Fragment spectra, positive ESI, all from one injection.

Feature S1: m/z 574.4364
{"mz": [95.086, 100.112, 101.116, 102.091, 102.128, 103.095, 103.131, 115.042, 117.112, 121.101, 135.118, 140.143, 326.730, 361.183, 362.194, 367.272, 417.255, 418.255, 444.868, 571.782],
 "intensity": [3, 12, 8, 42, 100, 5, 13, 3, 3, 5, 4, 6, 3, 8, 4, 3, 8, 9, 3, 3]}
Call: Low-mass fragments fit 140.143 C9H18N+, 102.128 C6H16N+, 100.112 C6H14N+. Formula: undetermined. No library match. Eluted at 2325 s.

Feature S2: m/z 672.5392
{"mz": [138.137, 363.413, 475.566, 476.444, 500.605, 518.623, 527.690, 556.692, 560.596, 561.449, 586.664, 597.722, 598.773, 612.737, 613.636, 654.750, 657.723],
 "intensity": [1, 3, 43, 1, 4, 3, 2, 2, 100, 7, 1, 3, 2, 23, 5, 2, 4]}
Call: Likely inorganic or metal-containing ion. A better scan would help confirm this. Eluted at 2361 s.

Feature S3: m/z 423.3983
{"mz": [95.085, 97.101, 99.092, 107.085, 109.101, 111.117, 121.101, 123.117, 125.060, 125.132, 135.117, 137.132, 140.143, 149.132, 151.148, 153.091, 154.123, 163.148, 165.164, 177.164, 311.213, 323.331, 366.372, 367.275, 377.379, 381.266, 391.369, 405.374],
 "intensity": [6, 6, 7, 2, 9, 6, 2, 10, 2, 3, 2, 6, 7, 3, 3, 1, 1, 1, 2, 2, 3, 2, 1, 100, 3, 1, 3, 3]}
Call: Low-mass fragments fit 140.143 C9H18N+, 137.132 C10H17+, 123.117 C9H15+, 111.117 C8H15+, 109.101 C8H13+, 99.092 C5H11N2+, 97.101 C7H13+, 95.085 C7H11+. Formula: undetermined. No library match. Eluted at 2303 s.

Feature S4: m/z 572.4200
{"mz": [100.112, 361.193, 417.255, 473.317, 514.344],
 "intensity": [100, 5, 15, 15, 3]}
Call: Low-mass fragments fit 100.112 C6H14N+. Formula candidates: C35H59NO3P+, score 0.08. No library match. Eluted at 2342 s.

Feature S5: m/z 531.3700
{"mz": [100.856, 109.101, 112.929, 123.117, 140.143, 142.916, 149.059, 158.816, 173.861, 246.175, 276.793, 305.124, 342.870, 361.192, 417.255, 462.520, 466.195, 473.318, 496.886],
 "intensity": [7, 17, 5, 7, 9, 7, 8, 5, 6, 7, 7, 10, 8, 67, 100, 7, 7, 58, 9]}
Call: Low-mass fragments fit 140.143 C9H18N+, 123.117 C9H15+, 109.101 C8H13+. Formula: undetermined. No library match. Eluted at 2313 s.

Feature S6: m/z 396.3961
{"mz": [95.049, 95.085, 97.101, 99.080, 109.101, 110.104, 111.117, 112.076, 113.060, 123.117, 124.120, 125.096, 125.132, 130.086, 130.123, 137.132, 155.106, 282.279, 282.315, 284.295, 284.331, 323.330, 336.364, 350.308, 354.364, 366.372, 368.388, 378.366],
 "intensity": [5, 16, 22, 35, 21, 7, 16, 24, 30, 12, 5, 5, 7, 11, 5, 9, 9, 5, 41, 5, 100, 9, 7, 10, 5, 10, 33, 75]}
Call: Low-mass fragments fit 137.132 C10H17+, 125.132 C9H17+, 123.117 C9H15+, 111.117 C8H15+, 109.101 C8H13+, 97.101 C7H13+, 95.085 C7H11+. Formula: undetermined. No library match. Eluted at 2355 s.

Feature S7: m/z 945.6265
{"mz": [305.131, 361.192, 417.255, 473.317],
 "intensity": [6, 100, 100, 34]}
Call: Tentative composition C58H91O6P2+. Eluted at 2324 s.
Possible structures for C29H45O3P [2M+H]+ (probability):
  29% bis(2,4-ditert-butylphenyl) methyl phosphite, COP(Oc1ccc(C(C)(C)C)cc1C(C)(C)C)Oc1ccc(C(C)(C)C)cc1C(C)(C)C
  11% CC(C)(C)c1ccc(OP(C)(=O)Oc2ccc(C(C)(C)C)cc2C(C)(C)C)c(C(C)(C)C)c1
  60% other

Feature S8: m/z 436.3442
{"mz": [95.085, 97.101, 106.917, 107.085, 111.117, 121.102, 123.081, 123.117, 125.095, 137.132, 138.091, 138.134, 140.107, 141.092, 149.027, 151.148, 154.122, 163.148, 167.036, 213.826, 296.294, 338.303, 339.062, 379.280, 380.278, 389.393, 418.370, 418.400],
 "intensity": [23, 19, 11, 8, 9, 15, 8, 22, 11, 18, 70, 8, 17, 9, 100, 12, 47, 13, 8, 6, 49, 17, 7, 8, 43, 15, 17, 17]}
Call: Low-mass fragments fit 163.148 C12H19+, 151.148 C11H19+, 141.092 C8H13O2+, 137.132 C10H17+, 123.117 C9H15+, 123.081 C8H11O+, 121.102 C9H13+, 111.117 C8H15+, 107.085 C8H11+, 97.101 C7H13+, 95.085 C7H11+. Formula candidates: C23H50NO4S+, score 0.09. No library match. Eluted at 2348 s.

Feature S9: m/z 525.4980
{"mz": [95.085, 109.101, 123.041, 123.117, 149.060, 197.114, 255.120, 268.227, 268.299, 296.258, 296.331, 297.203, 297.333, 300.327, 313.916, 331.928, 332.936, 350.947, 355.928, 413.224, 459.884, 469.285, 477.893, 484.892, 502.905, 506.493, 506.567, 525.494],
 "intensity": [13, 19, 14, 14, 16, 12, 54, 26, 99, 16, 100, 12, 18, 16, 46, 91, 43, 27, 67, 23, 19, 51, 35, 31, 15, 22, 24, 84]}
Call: Low-mass fragments fit 123.117 C9H15+, 109.101 C8H13+, 95.085 C7H11+. Formula: undetermined. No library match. Eluted at 2295 s.

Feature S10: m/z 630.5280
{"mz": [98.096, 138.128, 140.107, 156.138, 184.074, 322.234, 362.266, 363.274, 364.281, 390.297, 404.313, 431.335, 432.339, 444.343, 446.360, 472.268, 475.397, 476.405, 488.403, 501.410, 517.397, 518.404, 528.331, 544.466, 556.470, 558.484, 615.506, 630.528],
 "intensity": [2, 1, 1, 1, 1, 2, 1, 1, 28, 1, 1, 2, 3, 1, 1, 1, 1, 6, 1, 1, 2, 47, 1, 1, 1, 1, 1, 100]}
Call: Likely inorganic or metal-containing ion. A better scan would help confirm this. Eluted at 2298 s.

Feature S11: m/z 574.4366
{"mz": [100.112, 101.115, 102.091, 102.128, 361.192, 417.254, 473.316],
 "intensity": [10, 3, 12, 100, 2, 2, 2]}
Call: Low-mass fragments fit 102.128 C6H16N+, 100.112 C6H14N+. Formula candidates: C35H61NO3P+, score 0.11. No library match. Eluted at 2332 s.

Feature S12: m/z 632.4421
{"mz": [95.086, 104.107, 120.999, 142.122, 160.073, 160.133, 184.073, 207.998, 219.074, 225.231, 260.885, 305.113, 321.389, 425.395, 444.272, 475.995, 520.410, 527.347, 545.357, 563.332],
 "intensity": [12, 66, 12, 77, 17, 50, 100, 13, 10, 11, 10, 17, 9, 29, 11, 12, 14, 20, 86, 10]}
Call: Low-mass fragments fit 104.107 C5H14NO+, 95.086 C7H11+. Possible markers: 104.107 (choline). Formula: undetermined. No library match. Eluted at 2337 s.

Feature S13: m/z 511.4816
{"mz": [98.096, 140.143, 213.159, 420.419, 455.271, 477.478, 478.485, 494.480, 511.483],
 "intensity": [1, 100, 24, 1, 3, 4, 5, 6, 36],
 "assignment": ["", "C9H18N+", "C11H21N2O2+", "", "", "", "", "", "C31H63N2O3+ (precursor)"]}
Call: Tentative composition C31H63N2O3+. Eluted at 2350 s.

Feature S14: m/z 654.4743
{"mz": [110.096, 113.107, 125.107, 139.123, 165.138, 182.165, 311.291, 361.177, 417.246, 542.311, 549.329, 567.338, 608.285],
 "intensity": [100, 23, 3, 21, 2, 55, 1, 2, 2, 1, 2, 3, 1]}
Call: Low-mass fragments fit 139.123 C8H15N2+, 113.107 C6H13N2+, 110.096 C7H12N+. Formula: undetermined. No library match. Eluted at 2333 s.

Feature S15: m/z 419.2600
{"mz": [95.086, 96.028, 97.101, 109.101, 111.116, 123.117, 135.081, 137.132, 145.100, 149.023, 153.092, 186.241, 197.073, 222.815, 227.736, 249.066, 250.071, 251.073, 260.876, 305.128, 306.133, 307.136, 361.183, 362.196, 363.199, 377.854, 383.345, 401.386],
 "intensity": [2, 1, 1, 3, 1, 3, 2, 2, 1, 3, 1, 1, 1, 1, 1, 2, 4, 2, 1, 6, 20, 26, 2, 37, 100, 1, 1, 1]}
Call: Mass differences fit C4H8 to 363.199. Formula candidates: C21H39O8+, score 0.13. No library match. Eluted at 2338 s.

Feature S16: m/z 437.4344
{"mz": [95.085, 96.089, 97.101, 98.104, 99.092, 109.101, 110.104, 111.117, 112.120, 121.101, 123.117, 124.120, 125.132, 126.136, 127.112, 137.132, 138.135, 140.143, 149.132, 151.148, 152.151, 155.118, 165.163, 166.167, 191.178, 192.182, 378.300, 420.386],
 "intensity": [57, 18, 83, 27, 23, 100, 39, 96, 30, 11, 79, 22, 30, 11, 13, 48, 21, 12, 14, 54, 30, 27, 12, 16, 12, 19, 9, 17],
 "assignment": ["C7H11+", "", "C7H13+", "", "", "C8H13+", "", "C8H15+", "", "C9H13+", "C9H15+", "", "C9H17+", "", "C8H15O+", "C10H17+", "", "", "C11H17+", "C11H19+", "", "", "C12H21+", "", "C14H23+", "", "", ""]}
Call: Tentative composition C29H57O2+. Eluted at 2369 s.

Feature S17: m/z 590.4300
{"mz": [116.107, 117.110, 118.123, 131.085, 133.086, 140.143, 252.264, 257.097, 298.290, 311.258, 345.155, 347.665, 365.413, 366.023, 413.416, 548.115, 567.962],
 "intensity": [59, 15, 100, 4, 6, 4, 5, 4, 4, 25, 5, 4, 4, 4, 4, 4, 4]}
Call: Low-mass fragments fit 118.123 C6H16NO+. Formula candidates: C35H61NO4P+, score 0.11. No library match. Eluted at 2331 s.

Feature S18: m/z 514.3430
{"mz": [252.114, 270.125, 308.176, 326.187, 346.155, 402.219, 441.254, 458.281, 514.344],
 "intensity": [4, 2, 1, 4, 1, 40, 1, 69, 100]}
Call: Mass differences fit C4H8 to 458.281. Formula candidates: C31H49NO3P+, score 0.15. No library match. Eluted at 2300 s.

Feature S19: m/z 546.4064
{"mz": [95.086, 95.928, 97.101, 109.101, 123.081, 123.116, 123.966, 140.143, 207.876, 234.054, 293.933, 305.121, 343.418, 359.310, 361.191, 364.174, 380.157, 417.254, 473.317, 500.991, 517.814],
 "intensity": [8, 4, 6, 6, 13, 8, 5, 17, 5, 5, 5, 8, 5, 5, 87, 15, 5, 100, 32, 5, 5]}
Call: Low-mass fragments fit 140.143 C9H18N+, 109.101 C8H13+, 97.101 C7H13+, 95.086 C7H11+. Formula: undetermined. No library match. Eluted at 2329 s.

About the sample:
Source: Homo sapiens
Instrument: LTQ Orbitrap Velos
Method: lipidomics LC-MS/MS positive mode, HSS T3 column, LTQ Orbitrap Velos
Time: 24 h
Treatment: mock infection
Material: primary human airway epithelial cells
Study: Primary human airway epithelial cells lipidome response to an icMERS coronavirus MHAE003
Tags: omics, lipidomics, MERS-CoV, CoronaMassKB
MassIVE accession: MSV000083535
